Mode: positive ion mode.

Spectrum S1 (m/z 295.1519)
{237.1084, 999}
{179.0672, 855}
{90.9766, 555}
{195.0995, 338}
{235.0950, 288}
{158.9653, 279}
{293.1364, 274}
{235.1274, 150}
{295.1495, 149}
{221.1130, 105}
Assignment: Tentative composition C14H24NaO5+. This scan alone may not settle the call. Observed at 621 s.

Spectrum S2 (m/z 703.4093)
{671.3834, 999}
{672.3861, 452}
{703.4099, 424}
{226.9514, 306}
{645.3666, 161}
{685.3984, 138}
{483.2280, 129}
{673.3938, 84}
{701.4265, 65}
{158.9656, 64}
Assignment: Mass differences fit H2O to 685.3984, CH4O to 671.3834. Observed at 623 s.

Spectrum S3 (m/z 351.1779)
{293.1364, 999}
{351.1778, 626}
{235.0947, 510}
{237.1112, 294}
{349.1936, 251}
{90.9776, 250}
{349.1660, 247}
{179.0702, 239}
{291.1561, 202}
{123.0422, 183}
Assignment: Likely formula C17H28O6 ([M+Na]+, ion C17H28NaO6+). Confidence 0.82. Observed at 634 s.
Assigned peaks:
- 179.0702 C10H11O3+ (loss of C7H17NaO3)
- 235.0947 C11H16NaO4+ (loss of C6H12O2)
- 293.1364 C14H22NaO5+ (loss of C3H6O)
- 351.1778 C17H28NaO6+ precursor

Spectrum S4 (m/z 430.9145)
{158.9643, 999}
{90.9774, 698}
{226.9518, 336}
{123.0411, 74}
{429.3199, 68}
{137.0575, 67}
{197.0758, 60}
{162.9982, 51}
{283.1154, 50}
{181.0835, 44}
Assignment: Likely inorganic or metal-containing ion. Confidence 0.80. Observed at 635 s.

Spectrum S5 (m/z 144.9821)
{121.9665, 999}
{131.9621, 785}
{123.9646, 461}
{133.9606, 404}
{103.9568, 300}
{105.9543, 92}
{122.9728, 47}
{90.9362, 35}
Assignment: Likely inorganic or metal-containing ion. Confidence 0.80. Observed at 649 s.

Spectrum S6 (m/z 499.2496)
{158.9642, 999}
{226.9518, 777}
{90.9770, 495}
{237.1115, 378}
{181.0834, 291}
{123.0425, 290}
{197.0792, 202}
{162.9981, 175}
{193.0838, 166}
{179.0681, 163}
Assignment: Tentative composition C23H40NaO10+. Much of the strong signal is not assigned to this ion. Observed at 650 s.

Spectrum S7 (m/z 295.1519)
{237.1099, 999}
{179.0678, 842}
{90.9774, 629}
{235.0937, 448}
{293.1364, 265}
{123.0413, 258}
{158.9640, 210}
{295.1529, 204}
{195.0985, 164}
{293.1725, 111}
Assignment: Tentative composition C14H24NaO5+. Confidence 0.80. Observed at 651 s.
Chance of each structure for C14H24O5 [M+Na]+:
- 1,2-bis[(4S)-2,2-dimethyl-1,3-dioxolan-4-yl]but-3-en-2-ol, C=CC(O)(CC1COC(C)(C)O1)C1COC(C)(C)O1 0.16
- none of these 0.84
Assigned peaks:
- 179.0678 C8H12NaO3+ (loss of C6H12O2)
- 195.0985 C9H16NaO3+ (loss of C5H8O2)
- 235.0937 C11H16NaO4+ (loss of C3H8O)
- 295.1529 C14H24NaO5+ precursor

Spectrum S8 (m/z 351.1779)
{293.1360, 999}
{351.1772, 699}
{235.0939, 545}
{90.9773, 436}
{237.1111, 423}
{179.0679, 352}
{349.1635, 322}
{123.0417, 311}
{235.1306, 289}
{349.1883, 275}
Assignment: Likely formula C17H28O6 ([M+Na]+, ion C17H28NaO6+). Confidence 0.82. Observed at 665 s.
Assigned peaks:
- 179.0679 C8H12NaO3+ (loss of C9H16O3)
- 235.0939 C11H16NaO4+ (loss of C6H12O2)
- 235.1306 C12H20NaO3+ (loss of C5H8O3)
- 293.1360 C14H22NaO5+ (loss of C3H6O)
- 351.1772 C17H28NaO6+ precursor

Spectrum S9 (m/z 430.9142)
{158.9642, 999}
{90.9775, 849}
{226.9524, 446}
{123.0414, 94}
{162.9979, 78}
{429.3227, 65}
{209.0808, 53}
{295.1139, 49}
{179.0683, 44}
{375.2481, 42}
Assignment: Likely inorganic or metal-containing ion. Confidence 0.80. Observed at 667 s.

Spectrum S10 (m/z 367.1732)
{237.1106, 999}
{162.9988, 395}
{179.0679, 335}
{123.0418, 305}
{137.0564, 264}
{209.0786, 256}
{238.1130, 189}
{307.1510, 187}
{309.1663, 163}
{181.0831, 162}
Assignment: Likely formula C17H28O7 ([M+Na]+, ion C17H28NaO7+). This scan alone may not settle the call. Confidence 0.79. Observed at 674 s.
Assigned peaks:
- 179.0679 C8H12NaO3+ (loss of C9H16O4)
- 181.0831 C8H14NaO3+ (loss of C9H14O4)
- 209.0786 C9H14NaO4+ (loss of C8H14O3)

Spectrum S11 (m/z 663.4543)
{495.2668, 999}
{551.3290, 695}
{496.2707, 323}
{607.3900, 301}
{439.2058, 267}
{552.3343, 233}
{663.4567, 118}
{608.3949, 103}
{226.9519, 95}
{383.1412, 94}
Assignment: [M+H]+ of C42H63O4P, probably Tris(2,4-di-tert-butylphenyl)phosphate, CC(C)(C)c1ccc(OP(=O)(Oc2ccc(C(C)(C)C)cc2C(C)(C)C)Oc2ccc(C(C)(C)C)cc2C(C)(C)C)c(C(C)(C)C)c1. Class: Organic phosphoric acids and derivatives. Confidence 0.82. Observed at 675 s.
Chance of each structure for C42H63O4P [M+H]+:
- Tris(2,4-di-tert-butylphenyl)phosphate, CC(C)(C)c1ccc(OP(=O)(Oc2ccc(C(C)(C)C)cc2C(C)(C)C)Oc2ccc(C(C)(C)C)cc2C(C)(C)C)c(C(C)(C)C)c1 0.82
- none of these 0.18
Assigned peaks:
- 383.1412 C22H24O4P+
- 495.2668 C30H40O4P+ (loss of C12H24)
- 551.3290 C34H48O4P+ (loss of C8H16)
- 663.4567 C42H64O4P+ precursor

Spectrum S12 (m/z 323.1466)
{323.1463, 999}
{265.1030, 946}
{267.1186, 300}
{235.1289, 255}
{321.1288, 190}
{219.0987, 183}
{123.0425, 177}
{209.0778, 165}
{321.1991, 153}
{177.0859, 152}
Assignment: Tentative composition C15H24NaO6+. This spectrum alone may not be enough to confirm it. Observed at 684 s.

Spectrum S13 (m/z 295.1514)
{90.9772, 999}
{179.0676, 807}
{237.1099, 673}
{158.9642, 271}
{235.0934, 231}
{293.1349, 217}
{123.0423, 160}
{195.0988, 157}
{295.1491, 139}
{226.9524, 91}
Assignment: Tentative composition C14H24NaO5+. This scan alone may not settle the call. Confidence 0.77. Observed at 685 s.
Chance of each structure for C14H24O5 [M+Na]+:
- 1,2-bis[(4S)-2,2-dimethyl-1,3-dioxolan-4-yl]but-3-en-2-ol, C=CC(O)(CC1COC(C)(C)O1)C1COC(C)(C)O1 0.12
- none of these 0.88
Assigned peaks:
- 179.0676 C8H12NaO3+ (loss of C6H12O2)
- 195.0988 C9H16NaO3+ (loss of C5H8O2)
- 295.1491 C14H24NaO5+ precursor

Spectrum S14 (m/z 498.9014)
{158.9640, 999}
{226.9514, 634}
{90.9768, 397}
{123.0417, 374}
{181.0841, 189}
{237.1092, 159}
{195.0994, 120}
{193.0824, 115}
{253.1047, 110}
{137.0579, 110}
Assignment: Probably not a sample metabolite as such: salt cluster ion, C7H7O14Na8+. Confidence 0.64. Observed at 686 s.

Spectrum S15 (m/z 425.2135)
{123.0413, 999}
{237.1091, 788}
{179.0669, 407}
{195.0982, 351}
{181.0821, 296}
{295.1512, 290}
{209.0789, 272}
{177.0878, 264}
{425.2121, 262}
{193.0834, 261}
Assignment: Likely formula C20H34O8 ([M+Na]+, ion C20H34NaO8+). Observed at 690 s.

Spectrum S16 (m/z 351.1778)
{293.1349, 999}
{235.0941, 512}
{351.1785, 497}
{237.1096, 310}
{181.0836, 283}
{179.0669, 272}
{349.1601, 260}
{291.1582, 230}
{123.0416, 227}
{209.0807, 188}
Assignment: Likely formula C17H28O6 ([M+Na]+, ion C17H28NaO6+). Observed at 698 s.

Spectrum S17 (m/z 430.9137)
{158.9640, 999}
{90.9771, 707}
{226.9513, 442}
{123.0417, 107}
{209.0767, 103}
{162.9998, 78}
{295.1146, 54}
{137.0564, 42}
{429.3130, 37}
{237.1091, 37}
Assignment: Probably not a sample metabolite as such: salt cluster ion, C6H6O12Na7+. Confidence 0.84. Observed at 698 s.

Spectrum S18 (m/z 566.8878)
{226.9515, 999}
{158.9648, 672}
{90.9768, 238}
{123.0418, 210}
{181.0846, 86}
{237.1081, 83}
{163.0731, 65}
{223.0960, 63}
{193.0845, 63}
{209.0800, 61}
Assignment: Likely inorganic or metal-containing ion. Confidence 0.80. Observed at 704 s.

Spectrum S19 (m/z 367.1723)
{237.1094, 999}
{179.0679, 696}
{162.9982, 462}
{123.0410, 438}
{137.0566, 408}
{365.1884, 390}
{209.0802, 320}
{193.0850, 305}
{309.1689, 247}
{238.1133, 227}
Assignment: Tentative composition C17H28NaO7+. This spectrum alone may not be enough to confirm it. Confidence 0.62. Observed at 708 s.
Assigned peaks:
- 137.0566 C6H10NaO2+
- 179.0679 C8H12NaO3+ (loss of C9H16O4)
- 209.0802 C11H13O4+ (loss of C6H15NaO3)

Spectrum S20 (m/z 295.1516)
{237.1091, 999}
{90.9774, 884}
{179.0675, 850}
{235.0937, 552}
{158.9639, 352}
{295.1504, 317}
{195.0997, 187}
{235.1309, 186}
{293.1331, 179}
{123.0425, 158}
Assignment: Tentative composition C14H24NaO5+. Observed at 716 s.

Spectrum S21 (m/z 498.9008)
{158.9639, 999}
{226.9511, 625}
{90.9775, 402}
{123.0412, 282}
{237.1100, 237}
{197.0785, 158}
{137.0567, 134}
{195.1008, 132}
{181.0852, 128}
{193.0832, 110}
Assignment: Probably not a sample metabolite as such: salt cluster ion, C7H7O14Na8+. Confidence 0.64. Observed at 717 s.

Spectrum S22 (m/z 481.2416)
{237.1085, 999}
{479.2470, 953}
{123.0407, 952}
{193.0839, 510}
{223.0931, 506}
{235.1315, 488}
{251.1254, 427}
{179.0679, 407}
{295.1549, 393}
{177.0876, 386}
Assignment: Tentative composition C23H38NaO9+. Another ion of the same compound would help confirm this. Observed at 721 s.

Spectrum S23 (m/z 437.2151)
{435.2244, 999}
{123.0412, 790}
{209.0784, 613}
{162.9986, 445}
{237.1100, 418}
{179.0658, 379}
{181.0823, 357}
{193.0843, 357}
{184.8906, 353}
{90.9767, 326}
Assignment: Tentative composition C21H34NaO8+. Observed at 724 s.

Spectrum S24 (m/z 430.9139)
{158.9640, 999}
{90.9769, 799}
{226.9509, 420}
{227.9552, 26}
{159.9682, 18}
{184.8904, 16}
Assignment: Probably not a sample metabolite as such: salt cluster ion, C6H6O12Na7+. Confidence 0.84. Observed at 728 s.

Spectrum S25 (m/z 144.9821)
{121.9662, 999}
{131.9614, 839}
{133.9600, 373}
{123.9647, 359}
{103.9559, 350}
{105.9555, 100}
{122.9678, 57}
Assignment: Likely inorganic or metal-containing ion. Confidence 0.80. Observed at 729 s.

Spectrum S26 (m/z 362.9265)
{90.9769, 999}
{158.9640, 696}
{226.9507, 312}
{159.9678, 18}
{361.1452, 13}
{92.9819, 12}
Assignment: Probably not a sample metabolite as such: salt cluster ion, C5H5O10Na6+. Confidence 0.94. Observed at 729 s.

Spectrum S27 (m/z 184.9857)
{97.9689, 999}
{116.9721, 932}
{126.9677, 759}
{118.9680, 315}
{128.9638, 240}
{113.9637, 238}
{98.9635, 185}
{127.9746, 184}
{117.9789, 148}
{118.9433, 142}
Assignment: Likely inorganic or metal-containing ion. Confidence 0.80. Observed at 732 s.

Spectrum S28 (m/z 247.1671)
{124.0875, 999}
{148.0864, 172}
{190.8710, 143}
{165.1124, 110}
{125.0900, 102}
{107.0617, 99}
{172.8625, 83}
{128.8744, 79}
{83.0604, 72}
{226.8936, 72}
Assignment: Tentative composition C12H19N6+. This spectrum alone may not be enough to confirm it. Confidence 0.65. Observed at 733 s.
Assigned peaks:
- 83.0604 C4H7N2+ (loss of C8H12N4)
- 124.0875 C6H10N3+ (loss of C6H9N3)
- 148.0864 C8H10N3+ (loss of C4H9N3)

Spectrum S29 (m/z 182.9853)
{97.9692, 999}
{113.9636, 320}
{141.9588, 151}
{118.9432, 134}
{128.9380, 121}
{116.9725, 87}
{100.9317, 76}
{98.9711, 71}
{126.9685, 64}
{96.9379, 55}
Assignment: Likely inorganic or metal-containing ion. Confidence 0.80. Observed at 737 s.

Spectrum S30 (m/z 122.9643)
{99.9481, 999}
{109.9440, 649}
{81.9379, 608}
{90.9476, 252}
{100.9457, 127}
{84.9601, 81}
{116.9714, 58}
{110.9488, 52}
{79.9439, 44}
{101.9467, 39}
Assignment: Likely inorganic or metal-containing ion. Confidence 0.80. Observed at 738 s.

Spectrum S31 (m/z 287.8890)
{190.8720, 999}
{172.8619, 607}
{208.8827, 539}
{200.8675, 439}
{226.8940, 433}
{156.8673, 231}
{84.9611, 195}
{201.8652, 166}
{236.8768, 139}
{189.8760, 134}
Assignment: Likely inorganic or metal-containing ion. Confidence 0.80. Observed at 740 s.

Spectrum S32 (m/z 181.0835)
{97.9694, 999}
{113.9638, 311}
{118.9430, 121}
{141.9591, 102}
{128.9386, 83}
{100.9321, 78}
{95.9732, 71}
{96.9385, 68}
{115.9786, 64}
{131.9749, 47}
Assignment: Likely inorganic or metal-containing ion. Confidence 0.80. Observed at 750 s.

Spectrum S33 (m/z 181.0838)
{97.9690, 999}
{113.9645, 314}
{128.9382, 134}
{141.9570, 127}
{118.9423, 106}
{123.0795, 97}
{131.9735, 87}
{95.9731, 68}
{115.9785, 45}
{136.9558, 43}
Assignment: Likely inorganic or metal-containing ion. Confidence 0.80. Observed at 782 s.

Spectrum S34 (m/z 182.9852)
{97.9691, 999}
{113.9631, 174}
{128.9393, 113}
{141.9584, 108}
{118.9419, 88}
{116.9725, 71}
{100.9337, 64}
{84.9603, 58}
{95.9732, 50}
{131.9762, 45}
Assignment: Likely inorganic or metal-containing ion. Confidence 0.80. Observed at 809 s.

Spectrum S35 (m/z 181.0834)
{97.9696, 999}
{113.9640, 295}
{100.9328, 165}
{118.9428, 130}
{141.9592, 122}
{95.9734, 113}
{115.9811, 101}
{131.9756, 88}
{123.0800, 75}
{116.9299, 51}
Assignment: Likely inorganic or metal-containing ion. Confidence 0.80. Observed at 815 s.

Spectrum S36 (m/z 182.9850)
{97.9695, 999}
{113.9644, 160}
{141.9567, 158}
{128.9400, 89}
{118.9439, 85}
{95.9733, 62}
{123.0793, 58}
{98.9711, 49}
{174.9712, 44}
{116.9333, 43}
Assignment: Likely inorganic or metal-containing ion. Confidence 0.80. Observed at 835 s.

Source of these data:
Mass spectrometer: maXis
Study design: Gut microbiome cultures from fish were grown with seaweed and sampled at different times. The design compares early and late time points within experiments E3, E5 and E6, with extraction and resuspension blanks and a standard mix.
Material: standard mix
Method: maXis LC-MS/MS
Run type: standard
Data set: Seaweed Digestion Cultures
